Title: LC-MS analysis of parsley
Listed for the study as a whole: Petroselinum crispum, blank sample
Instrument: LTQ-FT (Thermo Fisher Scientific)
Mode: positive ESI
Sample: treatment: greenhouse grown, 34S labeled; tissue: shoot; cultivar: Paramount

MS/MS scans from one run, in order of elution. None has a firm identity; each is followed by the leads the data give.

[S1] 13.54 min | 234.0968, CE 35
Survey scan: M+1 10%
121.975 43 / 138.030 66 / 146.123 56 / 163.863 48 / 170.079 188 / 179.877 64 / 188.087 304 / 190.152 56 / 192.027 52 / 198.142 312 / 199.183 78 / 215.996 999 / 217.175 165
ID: Ion formula probably C9H16NO6+. Another ion of the same compound would help confirm this. Much of the strong signal is not assigned to this ion.

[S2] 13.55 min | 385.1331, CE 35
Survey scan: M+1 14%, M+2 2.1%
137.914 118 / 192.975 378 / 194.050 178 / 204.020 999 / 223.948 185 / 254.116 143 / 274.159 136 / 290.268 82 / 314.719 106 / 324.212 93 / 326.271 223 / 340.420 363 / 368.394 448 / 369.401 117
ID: Ion formula probably C14H25O12+. Another ion of the same compound would help confirm this. Much of the strong signal is not assigned to this ion.

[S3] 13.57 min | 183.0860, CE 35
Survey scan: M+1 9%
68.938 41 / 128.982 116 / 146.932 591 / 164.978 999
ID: Ion formula C6H15O6+; adduct and structure open. A better scan would help confirm this. Much of the strong signal is not assigned to this ion.

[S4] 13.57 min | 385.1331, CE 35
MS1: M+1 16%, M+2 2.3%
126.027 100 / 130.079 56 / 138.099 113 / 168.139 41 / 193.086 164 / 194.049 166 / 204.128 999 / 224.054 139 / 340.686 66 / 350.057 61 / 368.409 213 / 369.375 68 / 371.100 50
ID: Ion formula probably C14H25O12+. Another ion of the same compound would help confirm this. Much of the strong signal is not assigned to this ion.

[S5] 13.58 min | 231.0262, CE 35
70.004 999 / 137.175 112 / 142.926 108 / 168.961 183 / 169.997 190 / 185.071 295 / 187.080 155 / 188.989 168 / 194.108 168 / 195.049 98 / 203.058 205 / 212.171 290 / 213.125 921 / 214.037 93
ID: Ion formula probably C7H12KO6+. Another ion of the same compound would help confirm this. Much of the strong signal is not assigned to this ion.

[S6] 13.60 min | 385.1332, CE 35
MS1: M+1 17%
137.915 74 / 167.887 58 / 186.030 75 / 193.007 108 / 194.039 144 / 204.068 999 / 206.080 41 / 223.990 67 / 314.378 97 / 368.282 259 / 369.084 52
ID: Ion formula probably C14H25O12+. A better scan would help confirm this. Much of the strong signal is not assigned to this ion.

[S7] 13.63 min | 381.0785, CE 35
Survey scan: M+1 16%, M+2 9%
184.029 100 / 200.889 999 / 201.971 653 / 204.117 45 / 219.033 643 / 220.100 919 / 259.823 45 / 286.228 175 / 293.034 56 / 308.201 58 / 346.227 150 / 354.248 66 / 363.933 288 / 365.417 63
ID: Ion formula probably C15H18NaO10+. A better scan would help confirm this. Much of the strong signal is not assigned to this ion.

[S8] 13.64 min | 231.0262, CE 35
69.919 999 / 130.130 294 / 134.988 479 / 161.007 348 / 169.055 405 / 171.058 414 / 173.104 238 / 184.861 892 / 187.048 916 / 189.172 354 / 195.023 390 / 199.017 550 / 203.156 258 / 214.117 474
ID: Ion formula probably C7H12KO6+. Another ion of the same compound would help confirm this. Much of the strong signal is not assigned to this ion.

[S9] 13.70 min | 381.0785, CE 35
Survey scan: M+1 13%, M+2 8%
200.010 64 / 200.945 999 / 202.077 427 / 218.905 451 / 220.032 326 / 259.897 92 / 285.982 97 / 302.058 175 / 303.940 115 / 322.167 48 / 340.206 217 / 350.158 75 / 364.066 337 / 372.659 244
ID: Ion formula probably C15H18NaO10+. A better scan would help confirm this. Much of the strong signal is not assigned to this ion.

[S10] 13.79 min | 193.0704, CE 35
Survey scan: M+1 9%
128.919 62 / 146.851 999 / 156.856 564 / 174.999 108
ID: Ion formula C7H13O6+; adduct and structure open. A better scan would help confirm this. Much of the strong signal is not assigned to this ion.

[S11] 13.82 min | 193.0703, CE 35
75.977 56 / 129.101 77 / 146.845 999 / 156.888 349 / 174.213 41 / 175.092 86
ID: Ion formula C7H13O6+; adduct and structure open. A better scan would help confirm this. Much of the strong signal is not assigned to this ion. The spectrum may be mixed.

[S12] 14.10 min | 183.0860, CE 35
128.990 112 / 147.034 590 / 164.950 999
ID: Ion formula C6H15O6+; adduct and structure open. A better scan would help confirm this. Much of the strong signal is not assigned to this ion. The spectrum may be mixed.

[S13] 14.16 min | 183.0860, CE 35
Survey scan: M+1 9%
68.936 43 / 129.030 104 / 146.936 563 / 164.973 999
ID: Ion formula C6H15O6+; adduct and structure open. A better scan would help confirm this. Much of the strong signal is not assigned to this ion.

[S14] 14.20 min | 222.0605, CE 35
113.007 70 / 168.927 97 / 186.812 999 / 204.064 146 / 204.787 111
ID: Ion formula probably C7H12NO7+. A better scan would help confirm this. Much of the strong signal is not assigned to this ion. The spectrum may be mixed.

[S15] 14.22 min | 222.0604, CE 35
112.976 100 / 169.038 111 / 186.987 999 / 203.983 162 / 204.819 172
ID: Ion formula probably C7H12NO7+. A better scan would help confirm this. Much of the strong signal is not assigned to this ion. The spectrum may be mixed.

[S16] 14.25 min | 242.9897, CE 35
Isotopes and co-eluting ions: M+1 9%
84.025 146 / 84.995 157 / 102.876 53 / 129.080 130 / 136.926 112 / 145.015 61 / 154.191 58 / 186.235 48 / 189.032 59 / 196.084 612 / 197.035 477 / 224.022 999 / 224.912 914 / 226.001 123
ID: Ion formula probably C7H8KO7+. Another ion of the same compound would help confirm this. Much of the strong signal is not assigned to this ion.

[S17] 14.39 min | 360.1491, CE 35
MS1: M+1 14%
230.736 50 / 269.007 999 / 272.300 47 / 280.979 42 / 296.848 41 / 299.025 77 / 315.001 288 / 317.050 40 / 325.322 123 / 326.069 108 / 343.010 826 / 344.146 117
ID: Ion formula probably C12H26NO11+. A better scan would help confirm this. Much of the strong signal is not assigned to this ion.

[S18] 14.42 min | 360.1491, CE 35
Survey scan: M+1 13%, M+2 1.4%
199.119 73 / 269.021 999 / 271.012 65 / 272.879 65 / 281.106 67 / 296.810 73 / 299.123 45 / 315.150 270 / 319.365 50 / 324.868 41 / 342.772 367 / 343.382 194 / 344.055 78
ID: Ion formula probably C12H26NO11+. A better scan would help confirm this. Much of the strong signal is not assigned to this ion.

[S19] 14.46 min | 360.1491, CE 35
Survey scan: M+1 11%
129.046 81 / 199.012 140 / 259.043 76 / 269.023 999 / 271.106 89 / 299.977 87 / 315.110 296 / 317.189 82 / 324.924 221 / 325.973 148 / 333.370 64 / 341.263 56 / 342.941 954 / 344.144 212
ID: Ion formula probably C12H26NO11+. A better scan would help confirm this. Much of the strong signal is not assigned to this ion.

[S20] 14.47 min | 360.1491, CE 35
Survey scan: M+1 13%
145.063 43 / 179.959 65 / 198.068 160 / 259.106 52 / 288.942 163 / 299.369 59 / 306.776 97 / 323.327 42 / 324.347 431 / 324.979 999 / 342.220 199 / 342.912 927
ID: Ion formula probably C12H26NO11+. A better scan would help confirm this. Much of the strong signal is not assigned to this ion.

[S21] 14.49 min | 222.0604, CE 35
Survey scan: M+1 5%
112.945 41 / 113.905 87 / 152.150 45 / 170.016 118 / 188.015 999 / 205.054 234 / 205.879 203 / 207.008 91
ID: Ion formula probably C7H12NO7+. A better scan would help confirm this. Much of the strong signal is not assigned to this ion.

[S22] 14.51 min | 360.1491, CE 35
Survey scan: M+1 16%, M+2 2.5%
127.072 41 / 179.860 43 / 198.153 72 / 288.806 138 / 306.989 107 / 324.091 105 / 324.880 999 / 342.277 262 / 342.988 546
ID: Ion formula probably C12H26NO11+. A better scan would help confirm this. Much of the strong signal is not assigned to this ion.

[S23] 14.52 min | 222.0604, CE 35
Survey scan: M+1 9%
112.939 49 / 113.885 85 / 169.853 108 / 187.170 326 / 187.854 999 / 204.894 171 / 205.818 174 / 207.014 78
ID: Ion formula probably C7H12NO7+. A better scan would help confirm this. Much of the strong signal is not assigned to this ion.

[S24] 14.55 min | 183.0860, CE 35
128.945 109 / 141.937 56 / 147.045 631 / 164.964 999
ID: Ion formula C6H15O6+; adduct and structure open. A better scan would help confirm this. Much of the strong signal is not assigned to this ion. The spectrum may be mixed.

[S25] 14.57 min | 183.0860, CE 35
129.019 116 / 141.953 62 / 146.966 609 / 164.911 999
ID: Ion formula C6H15O6+; adduct and structure open. A better scan would help confirm this. Much of the strong signal is not assigned to this ion. The spectrum may be mixed.

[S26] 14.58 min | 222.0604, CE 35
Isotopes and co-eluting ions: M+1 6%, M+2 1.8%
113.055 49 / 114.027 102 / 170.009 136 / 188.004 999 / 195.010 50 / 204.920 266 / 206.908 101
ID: Ion formula probably C7H12NO7+. A better scan would help confirm this. Much of the strong signal is not assigned to this ion.

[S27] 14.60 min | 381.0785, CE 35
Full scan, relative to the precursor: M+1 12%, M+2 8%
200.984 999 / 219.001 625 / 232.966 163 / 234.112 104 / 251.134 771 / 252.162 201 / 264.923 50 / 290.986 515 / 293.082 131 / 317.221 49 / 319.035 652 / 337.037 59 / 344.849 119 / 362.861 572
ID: Ion formula probably C12H22KO11+. Another ion of the same compound would help confirm this. Much of the strong signal is not assigned to this ion.

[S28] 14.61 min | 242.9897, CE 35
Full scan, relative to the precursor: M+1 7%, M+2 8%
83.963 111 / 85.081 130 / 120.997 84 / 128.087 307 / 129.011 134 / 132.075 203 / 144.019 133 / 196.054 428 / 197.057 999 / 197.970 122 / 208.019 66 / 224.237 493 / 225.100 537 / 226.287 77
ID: Ion formula probably C7H8KO7+. Another ion of the same compound would help confirm this. Much of the strong signal is not assigned to this ion.

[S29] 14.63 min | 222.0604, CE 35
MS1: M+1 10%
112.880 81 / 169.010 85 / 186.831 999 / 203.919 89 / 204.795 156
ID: Ion formula probably C7H12NO7+. A better scan would help confirm this. Much of the strong signal is not assigned to this ion.
